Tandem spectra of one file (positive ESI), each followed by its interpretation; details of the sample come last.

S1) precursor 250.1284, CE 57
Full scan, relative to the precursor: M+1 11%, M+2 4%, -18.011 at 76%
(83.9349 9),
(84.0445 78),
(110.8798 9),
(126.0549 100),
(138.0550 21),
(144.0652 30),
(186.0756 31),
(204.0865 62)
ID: Tentatively CCOC1OC(CO)C(O)C(O)C1NC(C)=O (C10H19NO6, [M+H]+). Retention 3.6 min.
Annotated peaks: 84.0445 C4H6NO+ | 126.0549 C6H8NO2+ | 138.0550 C7H8NO2+ | 144.0652 C6H10NO3+ | 186.0756 C8H12NO4+ loss of C2H8O2 | 204.0865 C8H14NO5+ loss of C2H6O
Ranked candidates for C10H19NO6 [M+H]+: CCOC1OC(CO)C(O)C(O)C1NC(C)=O: 0.69 | none of these: 0.31

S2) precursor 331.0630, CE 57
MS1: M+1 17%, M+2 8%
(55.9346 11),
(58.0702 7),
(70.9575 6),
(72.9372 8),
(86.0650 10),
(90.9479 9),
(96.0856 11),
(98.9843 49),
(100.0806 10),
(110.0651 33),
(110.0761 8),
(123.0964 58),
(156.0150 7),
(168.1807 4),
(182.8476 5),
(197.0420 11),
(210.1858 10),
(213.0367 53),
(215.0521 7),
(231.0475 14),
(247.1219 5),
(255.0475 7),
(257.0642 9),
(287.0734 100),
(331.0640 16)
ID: Tentative composition C11H16NaO10+. Retention 2.8 min.
Annotated peaks: 197.0420 C7H10NaO5+ | 213.0367 C7H10NaO6+ | 215.0521 C7H12NaO6+ | 231.0475 C7H12NaO7+ | 255.0475 C9H12NaO7+ loss of C2H4O3 | 287.0734 C10H16NaO8+ loss of CO2 | 331.0640 C11H16NaO10+ precursor

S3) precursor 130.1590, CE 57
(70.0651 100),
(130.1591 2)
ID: Composition C8H20N+; not identified further. A better scan would help confirm this. The spectrum may be mixed. Retention 4.1 min.

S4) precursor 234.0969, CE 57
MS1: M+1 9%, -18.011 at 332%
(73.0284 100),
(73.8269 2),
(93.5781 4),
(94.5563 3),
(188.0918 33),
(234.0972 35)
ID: Composition C9H16NO6+; not identified further. Retention 4.4 min.
Annotated peaks: 73.0284 C3H5O2+ | 188.0918 C8H14NO4+ loss of CH2O2 | 234.0972 C9H16NO6+ precursor

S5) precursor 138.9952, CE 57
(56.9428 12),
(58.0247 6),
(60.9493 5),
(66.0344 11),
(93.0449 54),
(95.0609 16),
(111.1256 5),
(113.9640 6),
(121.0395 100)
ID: Likely inorganic or metal-containing ion. A better scan would help confirm this. The spectrum may be mixed. Retention 4.1 min.

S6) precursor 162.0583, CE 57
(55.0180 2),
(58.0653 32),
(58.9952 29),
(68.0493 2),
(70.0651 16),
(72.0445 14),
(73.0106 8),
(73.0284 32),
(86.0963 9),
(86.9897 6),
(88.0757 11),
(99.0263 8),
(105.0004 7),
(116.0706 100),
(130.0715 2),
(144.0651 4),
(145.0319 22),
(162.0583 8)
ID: Likely formula C6H11NO2S ([M+H]+, ion C6H12NO2S+). Class: Carboxylic acids and derivatives. The spectrum may be mixed. Retention 4.2 min.
Annotated peaks: 58.0653 C3H8N+ | 58.9952 C2H3S+ | 70.0651 C4H8N+ loss of C2H4O2S | 72.0445 C3H6NO+ loss of C3H6OS | 73.0106 C3H5S+ loss of C3H7NO2 | 73.0284 C3H5O2+ loss of C3H7NS | 86.0963 C5H12N+ loss of CO2S | 86.9897 C3H3OS+ loss of C3H9NO | 88.0757 C4H10NO+ loss of C2H2OS | 99.0263 C5H7S+ loss of CH5NO2 | 105.0004 C3H5O2S+ loss of C3H7N | 116.0706 C5H10NO2+ loss of CH2S | 145.0319 C6H9O2S+ loss of NH3 | 162.0583 C6H12NO2S+ precursor
Ranked candidates for C6H11NO2S [M+H]+: 2-ethyl-1,3-thiazolidine-4-carboxylic acid, CCC1NC(C(=O)O)CS1: 0.33 | CC1(C)NC(C(=O)O)CS1: 0.19 | 6-methylthiomorpholine-3-carboxylic acid, CC1CNC(C(=O)O)CS1: 0.04 | none of these: 0.44

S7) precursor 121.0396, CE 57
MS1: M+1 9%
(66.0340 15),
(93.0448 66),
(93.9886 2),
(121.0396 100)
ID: Likely formula C6H4N2O ([M+H]+, ion C6H5N2O+). Retention 3.6 min.
Annotated peaks: 66.0340 C4H4N+ loss of C2HNO | 93.0448 C5H5N2+ loss of CO | 121.0396 C6H5N2O+ precursor

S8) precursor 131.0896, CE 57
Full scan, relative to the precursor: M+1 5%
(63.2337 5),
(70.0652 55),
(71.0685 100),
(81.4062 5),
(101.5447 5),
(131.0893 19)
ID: Composition C6H12NO2+; not identified further. What was isolated is the M+1 isotope of that ion. Retention 4.2 min.

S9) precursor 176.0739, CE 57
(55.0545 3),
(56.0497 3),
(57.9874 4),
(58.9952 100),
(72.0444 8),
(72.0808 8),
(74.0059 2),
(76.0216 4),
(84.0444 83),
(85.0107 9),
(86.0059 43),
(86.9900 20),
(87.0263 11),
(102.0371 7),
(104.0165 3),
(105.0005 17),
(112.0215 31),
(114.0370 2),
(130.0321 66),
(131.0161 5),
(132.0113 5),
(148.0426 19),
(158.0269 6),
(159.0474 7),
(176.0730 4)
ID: Likely formula C7H13NO2S ([M+H]+, ion C7H14NO2S+). The spectrum may be mixed. Retention 3.5 min.
Annotated peaks: 58.9952 C2H3S+ | 72.0444 C3H6NO+ | 72.0808 C4H10N+ | 76.0216 C2H6NS+ | 84.0444 C4H6NO+ loss of C3H8OS | 85.0107 C4H5S+ loss of C3H9NO2 | 86.0059 C3H4NS+ loss of C4H10O2 | 86.9900 C3H3OS+ loss of C4H11NO | 87.0263 C4H7S+ loss of C3H7NO2 | 102.0371 C4H8NS+ loss of C3H6O2 | 105.0005 C3H5O2S+ loss of C4H9N | 112.0215 C5H6NS+ loss of C2H8O2 | 130.0321 C5H8NOS+ loss of C2H6O | 131.0161 C5H7O2S+ loss of C2H7N | 132.0113 C4H6NO2S+ loss of C3H8 | 148.0426 C5H10NO2S+ loss of C2H4 | 159.0474 C7H11O2S+ loss of NH3 | 176.0730 C7H14NO2S+ precursor
Ranked candidates for C7H13NO2S [M+H]+: 2-propyl-1,3-thiazolidine-4-carboxylic acid, CCCC1NC(C(=O)O)CS1: 0.18 | 2-propan-2-yl-1,3-thiazolidine-4-carboxylic acid, CC(C)C1NC(C(=O)O)CS1: 0.07 | none of these: 0.75

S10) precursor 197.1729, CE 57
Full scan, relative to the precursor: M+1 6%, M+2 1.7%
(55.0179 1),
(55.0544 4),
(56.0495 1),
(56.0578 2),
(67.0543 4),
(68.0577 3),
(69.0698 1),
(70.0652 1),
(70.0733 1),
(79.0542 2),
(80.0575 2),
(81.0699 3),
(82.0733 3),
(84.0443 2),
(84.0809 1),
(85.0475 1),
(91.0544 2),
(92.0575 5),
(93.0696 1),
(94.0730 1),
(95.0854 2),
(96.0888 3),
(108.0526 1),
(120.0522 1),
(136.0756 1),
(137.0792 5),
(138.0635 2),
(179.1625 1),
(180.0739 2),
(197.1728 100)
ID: Composition C12H22NO+; not identified further. What was isolated is the M+1 isotope of that ion. Retention 3.9 min.

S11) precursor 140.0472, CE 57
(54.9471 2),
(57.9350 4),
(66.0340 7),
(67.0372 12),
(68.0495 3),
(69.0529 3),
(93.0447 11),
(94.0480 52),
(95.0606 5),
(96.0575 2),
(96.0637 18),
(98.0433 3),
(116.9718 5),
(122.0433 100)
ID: By mass alone: 93.0447 C5H5N2+, 66.0340 C4H4N+. The spectrum may be mixed. Retention 3.5 min.

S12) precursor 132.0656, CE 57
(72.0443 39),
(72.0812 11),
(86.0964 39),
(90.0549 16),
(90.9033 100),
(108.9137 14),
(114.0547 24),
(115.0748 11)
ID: Likely formula C5H9NO3 ([M+H]+, ion C5H10NO3+). Much of the strong signal is not assigned to this ion. The spectrum may be mixed. Retention 2.8 min.

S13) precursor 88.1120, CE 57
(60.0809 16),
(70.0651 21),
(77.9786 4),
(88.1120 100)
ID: Likely formula C5H13N ([M+H]+, ion C5H14N+). The spectrum may be mixed. Retention 4.0 min.

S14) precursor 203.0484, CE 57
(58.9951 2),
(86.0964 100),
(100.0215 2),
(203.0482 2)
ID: Composition C7H11N2O3S+; not identified further. A better scan would help confirm this. Much of the strong signal is not assigned to this ion. The spectrum may be mixed. Retention 4.5 min.

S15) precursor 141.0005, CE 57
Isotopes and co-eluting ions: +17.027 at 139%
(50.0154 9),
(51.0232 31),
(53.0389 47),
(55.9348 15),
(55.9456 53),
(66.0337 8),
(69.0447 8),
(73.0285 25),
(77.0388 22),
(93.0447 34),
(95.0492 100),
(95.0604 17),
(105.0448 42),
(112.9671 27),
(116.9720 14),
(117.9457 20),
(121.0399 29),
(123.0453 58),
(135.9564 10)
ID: Composition C6H5O2S+; not identified further. Much of the strong signal is not assigned to this ion. Retention 3.5 min.

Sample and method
Sample origin: Homo sapiens
MS platform: Thermo Q Exactive HF hybrid Orbitrap
Treatment: mock infection (DMEM only)
Material: A549 cells
Time: 4 days
Strain: A549
Run details: genotype: Human
Dataset: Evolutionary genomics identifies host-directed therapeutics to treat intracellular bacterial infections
